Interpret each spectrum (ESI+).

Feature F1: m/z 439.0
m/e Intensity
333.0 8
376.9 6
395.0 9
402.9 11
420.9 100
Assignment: Likely inorganic or metal-containing ion. A better scan would help confirm this. Eluted at 8.3 min. Collision energy 35.

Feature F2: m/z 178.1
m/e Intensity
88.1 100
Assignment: Ion formula probably C6H12NO3S+. A better scan would help confirm this. Eluted at 8.3 min. Collision energy 35.

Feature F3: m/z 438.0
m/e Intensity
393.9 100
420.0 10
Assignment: Likely inorganic or metal-containing ion. Eluted at 8.4 min. Collision energy 35.

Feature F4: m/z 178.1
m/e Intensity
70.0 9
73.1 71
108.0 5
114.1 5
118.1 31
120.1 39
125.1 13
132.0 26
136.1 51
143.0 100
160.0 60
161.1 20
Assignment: Ion formula probably C6H12NO3S+. A better scan would help confirm this. Eluted at 8.4 min. Collision energy 35.

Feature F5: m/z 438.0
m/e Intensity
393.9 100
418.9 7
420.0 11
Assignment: Likely inorganic or metal-containing ion. Eluted at 8.3 min. Collision energy 35.

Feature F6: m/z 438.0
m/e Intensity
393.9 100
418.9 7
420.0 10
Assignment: Likely inorganic or metal-containing ion. A better scan would help confirm this. Eluted at 8.4 min. Collision energy 35.

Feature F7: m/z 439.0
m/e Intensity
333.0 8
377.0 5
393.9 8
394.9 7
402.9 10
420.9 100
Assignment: Likely inorganic or metal-containing ion. A better scan would help confirm this. Eluted at 8.3 min. Collision energy 35.

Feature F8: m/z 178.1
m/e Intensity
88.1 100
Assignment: Ion formula probably C6H12NO3S+. A better scan would help confirm this. Eluted at 8.3 min. Collision energy 35.

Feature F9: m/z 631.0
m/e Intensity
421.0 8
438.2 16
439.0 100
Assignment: Likely inorganic or metal-containing ion. A better scan would help confirm this. Eluted at 8.4 min. Collision energy 35.

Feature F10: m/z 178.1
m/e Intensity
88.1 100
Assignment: Ion formula probably C6H12NO3S+. A better scan would help confirm this. Eluted at 8.3 min. Collision energy 35.

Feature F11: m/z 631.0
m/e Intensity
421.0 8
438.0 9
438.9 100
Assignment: Likely inorganic or metal-containing ion. A better scan would help confirm this. Eluted at 8.4 min. Collision energy 35.

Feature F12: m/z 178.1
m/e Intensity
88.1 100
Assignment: Ion formula probably C6H12NO3S+. A better scan would help confirm this. Eluted at 8.3 min. Collision energy 35.

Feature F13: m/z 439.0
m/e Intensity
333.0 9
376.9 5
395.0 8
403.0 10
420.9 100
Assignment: Likely inorganic or metal-containing ion. Eluted at 8.3 min. Collision energy 35.

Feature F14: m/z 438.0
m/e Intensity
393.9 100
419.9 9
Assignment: Likely inorganic or metal-containing ion. A better scan would help confirm this. Eluted at 8.3 min. Collision energy 35.

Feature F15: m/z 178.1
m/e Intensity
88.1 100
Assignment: Ion formula probably C6H12NO3S+. A better scan would help confirm this. Eluted at 8.4 min. Collision energy 35.

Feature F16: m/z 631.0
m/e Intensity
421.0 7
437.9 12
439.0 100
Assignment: Likely inorganic or metal-containing ion. A better scan would help confirm this. Eluted at 8.3 min. Collision energy 35.

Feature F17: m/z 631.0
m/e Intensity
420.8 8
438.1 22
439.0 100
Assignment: Likely inorganic or metal-containing ion. A better scan would help confirm this. Eluted at 8.3 min. Collision energy 35.

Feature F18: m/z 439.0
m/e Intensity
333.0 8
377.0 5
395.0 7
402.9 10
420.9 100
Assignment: Likely inorganic or metal-containing ion. A better scan would help confirm this. Eluted at 8.4 min. Collision energy 35.

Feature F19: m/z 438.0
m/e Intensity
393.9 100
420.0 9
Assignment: Likely inorganic or metal-containing ion. A better scan would help confirm this. Eluted at 8.3 min. Collision energy 35.

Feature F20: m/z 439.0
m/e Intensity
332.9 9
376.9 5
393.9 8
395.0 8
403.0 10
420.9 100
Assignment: Likely inorganic or metal-containing ion. A better scan would help confirm this. Eluted at 8.4 min. Collision energy 35.

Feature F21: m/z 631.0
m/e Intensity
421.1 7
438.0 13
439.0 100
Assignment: Likely inorganic or metal-containing ion. A better scan would help confirm this. Eluted at 8.3 min. Collision energy 35.

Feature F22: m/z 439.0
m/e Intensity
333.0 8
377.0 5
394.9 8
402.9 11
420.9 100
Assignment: Likely inorganic or metal-containing ion. A better scan would help confirm this. Eluted at 8.3 min. Collision energy 35.

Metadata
Listed for the study as a whole: Allium tuberosum, Allium fistulosum x Allium tuberosum, Allium fistulosum, blank sample
Acquired on: LTQ-FT (Thermo Fisher Scientific)
This injection: organism: Allium tuberosum; cultivar: Kinumidori; tissue: leaf
Data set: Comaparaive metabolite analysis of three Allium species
